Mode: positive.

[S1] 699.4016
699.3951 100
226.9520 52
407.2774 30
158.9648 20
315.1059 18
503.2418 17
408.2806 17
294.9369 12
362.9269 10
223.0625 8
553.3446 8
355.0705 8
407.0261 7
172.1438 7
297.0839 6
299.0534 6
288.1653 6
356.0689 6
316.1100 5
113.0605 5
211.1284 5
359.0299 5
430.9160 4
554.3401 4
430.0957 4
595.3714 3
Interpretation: Precursor loses C6H10O4 to 553.3446. Composition C34H60NaO13+; not identified further. This scan alone may not settle the call. It comes off at 2183 s.

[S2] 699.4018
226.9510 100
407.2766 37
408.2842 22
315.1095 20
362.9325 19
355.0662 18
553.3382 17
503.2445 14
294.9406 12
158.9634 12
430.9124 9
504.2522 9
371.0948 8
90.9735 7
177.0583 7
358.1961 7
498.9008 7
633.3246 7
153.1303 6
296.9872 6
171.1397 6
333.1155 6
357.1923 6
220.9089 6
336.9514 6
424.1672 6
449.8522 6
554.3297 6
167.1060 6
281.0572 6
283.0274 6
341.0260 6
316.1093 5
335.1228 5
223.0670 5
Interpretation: Precursor loses C6H10O4 to 553.3382. Ion C34H60NaO13+, likely [M+Na]+ of C34H60O13; structure open. It comes off at 2169 s.

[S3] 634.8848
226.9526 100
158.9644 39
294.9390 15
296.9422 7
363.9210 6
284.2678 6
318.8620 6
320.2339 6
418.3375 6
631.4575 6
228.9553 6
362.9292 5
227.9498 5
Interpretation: Likely inorganic or metal-containing ion. (p = 0.80). It comes off at 2181 s.

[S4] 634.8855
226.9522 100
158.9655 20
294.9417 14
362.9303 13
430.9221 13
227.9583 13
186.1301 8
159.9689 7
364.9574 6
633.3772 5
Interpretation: Likely inorganic or metal-containing ion. (p = 0.80). It comes off at 2169 s.

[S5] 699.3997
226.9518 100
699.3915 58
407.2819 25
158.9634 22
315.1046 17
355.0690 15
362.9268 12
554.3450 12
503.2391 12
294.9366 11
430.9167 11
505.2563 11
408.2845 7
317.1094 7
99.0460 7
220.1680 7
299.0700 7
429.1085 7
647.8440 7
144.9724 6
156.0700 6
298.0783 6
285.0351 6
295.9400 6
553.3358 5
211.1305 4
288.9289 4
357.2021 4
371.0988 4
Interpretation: Ion C34H60NaO13+, likely [M+Na]+ of C34H60O13; structure open. Much of the strong signal is not assigned to this ion. It comes off at 2168 s.

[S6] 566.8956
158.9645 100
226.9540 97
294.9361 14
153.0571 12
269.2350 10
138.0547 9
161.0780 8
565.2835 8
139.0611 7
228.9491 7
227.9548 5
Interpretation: Likely inorganic or metal-containing ion. (p = 0.80). It comes off at 2166 s.

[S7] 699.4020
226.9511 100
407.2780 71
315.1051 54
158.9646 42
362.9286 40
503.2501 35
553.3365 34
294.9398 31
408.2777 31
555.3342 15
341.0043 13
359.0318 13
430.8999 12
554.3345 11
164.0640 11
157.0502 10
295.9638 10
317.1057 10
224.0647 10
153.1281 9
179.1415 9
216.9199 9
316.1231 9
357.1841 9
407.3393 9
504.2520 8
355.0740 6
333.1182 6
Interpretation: Precursor loses C6H10O4 to 553.3365. Ion C34H60NaO13+, likely [M+Na]+ of C34H60O13; structure open. It comes off at 2182 s.

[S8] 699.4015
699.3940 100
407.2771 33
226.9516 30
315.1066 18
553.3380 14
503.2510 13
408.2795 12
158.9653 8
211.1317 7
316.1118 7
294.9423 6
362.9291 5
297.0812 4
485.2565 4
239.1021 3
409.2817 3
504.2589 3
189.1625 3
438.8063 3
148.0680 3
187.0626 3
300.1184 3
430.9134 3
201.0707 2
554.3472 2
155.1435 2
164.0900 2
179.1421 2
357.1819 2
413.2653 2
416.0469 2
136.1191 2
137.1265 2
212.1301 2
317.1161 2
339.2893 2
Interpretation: Precursor loses C6H10O4 to 553.3380. Ion C34H60NaO13+, likely [M+Na]+ of C34H60O13; structure open. (p = 0.89). It comes off at 2180 s.
Ranked candidates for C34H60O13 [M+Na]+: CCCCCCCC=CC(CC(=O)O)OC(=O)CC(CCCCCCC)OC1OC(C)C(O)C(O)C1OC1OC(C)C(O)C(O)C1O (in silico), p=0.19; something else, p=0.81

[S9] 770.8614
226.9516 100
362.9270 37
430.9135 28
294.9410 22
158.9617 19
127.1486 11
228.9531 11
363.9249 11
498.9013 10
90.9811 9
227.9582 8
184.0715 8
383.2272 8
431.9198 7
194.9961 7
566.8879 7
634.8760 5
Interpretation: Reads as salt cluster ion (C11H7O18F6Na10+). (p = 0.90). It comes off at 2169 s.

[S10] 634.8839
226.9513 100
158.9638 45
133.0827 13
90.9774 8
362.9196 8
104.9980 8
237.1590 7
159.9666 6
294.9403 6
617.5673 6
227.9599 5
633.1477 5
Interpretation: Likely inorganic or metal-containing ion. (p = 0.80). It comes off at 2182 s.

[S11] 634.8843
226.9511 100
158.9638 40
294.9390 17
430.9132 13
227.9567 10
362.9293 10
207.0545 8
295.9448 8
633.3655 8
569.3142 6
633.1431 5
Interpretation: Likely inorganic or metal-containing ion. (p = 0.80). It comes off at 2171 s.

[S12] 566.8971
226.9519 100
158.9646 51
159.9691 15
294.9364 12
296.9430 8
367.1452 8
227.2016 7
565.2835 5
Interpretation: Reads as salt cluster ion (C8O8F12Na5+). (p = 0.86). It comes off at 2182 s.

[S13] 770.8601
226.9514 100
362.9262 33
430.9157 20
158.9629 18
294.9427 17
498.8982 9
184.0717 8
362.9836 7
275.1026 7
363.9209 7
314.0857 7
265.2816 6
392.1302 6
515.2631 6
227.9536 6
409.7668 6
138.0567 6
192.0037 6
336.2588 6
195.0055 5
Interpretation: Reads as salt cluster ion (C11H7O18F6Na10+). (p = 0.90). It comes off at 2171 s.

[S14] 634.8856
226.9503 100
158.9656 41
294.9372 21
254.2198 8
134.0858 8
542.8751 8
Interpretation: Likely inorganic or metal-containing ion. (p = 0.80). It comes off at 2177 s.

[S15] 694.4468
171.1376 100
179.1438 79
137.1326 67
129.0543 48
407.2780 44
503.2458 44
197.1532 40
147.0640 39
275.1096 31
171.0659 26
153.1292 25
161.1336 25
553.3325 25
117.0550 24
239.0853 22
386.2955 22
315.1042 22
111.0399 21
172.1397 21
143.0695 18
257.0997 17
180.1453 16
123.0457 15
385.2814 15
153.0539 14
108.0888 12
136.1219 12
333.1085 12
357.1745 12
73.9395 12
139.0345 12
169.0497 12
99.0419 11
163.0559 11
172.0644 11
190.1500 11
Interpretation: [M+NH4]+ of C34H60O13; a weak lead is CCCCCCC=CCC(CC(=O)O)OC(=O)CC(CCCCCCC)OC1OC(C)C(O)C(O)C1OC1OC(C)C(O)C(O)C1O or something close to it. This scan alone may not settle the call. (p = 0.52). It comes off at 2176 s.
Ranked candidates for C34H60O13 [M+NH4]+: CCCCCCC=CCC(CC(=O)O)OC(=O)CC(CCCCCCC)OC1OC(C)C(O)C(O)C1OC1OC(C)C(O)C(O)C1O, p=0.33; CCCCCC=CCCC(CC(=O)OC(CCCCCCC)CC(=O)O)OC1OC(C)C(O)C(O)C1OC1OC(C)C(O)C(O)C1O, p=0.11; something else, p=0.56

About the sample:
Organism: Pseudomonas aeruginosa
Acquired on: maXis
Preparation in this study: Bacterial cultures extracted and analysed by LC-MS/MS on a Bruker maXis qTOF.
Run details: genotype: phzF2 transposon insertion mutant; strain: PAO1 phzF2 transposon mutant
Data set: Paeruginosa PAO1 - PhzF2 metabolomics
